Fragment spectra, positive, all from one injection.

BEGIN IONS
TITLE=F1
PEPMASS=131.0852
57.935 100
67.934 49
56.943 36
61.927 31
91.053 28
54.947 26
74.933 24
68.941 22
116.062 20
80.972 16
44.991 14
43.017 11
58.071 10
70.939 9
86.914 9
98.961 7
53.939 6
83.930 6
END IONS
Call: Ion formula probably C10H11+. Possibly formed in the source. Much of the strong signal is not assigned to this ion. It comes off at 7.8 min.

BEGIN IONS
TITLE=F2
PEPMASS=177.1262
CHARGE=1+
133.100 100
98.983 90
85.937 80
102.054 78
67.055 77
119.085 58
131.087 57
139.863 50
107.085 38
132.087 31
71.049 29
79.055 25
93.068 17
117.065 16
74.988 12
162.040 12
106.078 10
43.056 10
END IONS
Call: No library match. Formula: undetermined. Low-mass fragments fit 107.085 C8H11+, 67.055 C5H7+. It comes off at 7.8 min.

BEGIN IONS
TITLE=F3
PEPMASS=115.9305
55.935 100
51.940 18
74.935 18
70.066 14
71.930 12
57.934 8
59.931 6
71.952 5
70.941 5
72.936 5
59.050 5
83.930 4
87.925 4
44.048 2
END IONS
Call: Reads as inorganic or metal-containing ion. (p = 0.80). It comes off at 7.8 min.

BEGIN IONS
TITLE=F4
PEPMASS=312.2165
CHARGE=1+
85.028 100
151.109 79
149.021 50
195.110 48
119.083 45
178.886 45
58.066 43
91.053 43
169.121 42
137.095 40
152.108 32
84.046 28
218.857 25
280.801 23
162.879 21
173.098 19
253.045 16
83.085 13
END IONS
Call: Ion C17H30NO4+, likely [M+H]+ of C17H29NO4; structure open. Much of the strong signal is not assigned to this ion. It comes off at 7.8 min.

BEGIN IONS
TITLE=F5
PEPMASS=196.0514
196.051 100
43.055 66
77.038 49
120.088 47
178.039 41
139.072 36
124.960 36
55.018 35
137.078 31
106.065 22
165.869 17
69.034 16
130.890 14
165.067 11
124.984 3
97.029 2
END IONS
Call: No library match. Formula: undetermined. Low-mass fragments fit 106.065 C7H8N+, 55.018 C3H3O+, 43.055 C3H7+. It comes off at 7.8 min.

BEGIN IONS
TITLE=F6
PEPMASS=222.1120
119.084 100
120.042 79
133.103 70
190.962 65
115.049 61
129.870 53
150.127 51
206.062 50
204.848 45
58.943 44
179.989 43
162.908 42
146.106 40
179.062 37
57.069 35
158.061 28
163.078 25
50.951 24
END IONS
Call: Ion C12H16NO3+, likely [M+H]+ of C12H15NO3; structure open. Much of the strong signal is not assigned to this ion. It comes off at 7.8 min.

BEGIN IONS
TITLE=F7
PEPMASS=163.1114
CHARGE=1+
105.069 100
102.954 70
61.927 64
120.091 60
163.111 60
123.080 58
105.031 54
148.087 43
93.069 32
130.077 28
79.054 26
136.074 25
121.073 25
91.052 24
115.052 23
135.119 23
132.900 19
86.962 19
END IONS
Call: Ion C11H15O+, likely [M+H]+ of C11H14O; structure open. Much of the strong signal is not assigned to this ion. It comes off at 7.9 min.

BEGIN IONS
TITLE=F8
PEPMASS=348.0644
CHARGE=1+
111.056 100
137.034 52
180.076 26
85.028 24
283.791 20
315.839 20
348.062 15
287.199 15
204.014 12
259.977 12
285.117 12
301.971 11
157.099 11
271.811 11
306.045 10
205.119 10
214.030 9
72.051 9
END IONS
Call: Ion C15H14N3O5S+, likely [M+H]+ of C15H13N3O5S; structure open. Class: Benzothiazines. (p = 0.90). It comes off at 7.9 min.
Ranked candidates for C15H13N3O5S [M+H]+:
  5'-Hydroxypiroxicam, CN1C(C(=O)Nc2ccc(O)cn2)=C(O)c2ccccc2S1(=O)=O 49%
  something else 51%
Annotated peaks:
  348.062 C15H14N3O5S+ (precursor)
  180.076 C8H10N3O2+
  137.034 C6H5N2O2+
  111.056 C5H7N2O+
  85.028 C4H5O2+

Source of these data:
Sample origin: Homo sapiens
MS platform: 6545 Q-TOF LC/MS
Method: reversed-phase LC
Dose: 5 uL injection
Dataset: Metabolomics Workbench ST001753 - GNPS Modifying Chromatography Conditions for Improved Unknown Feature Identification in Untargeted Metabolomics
Keywords: GNPS
MassIVE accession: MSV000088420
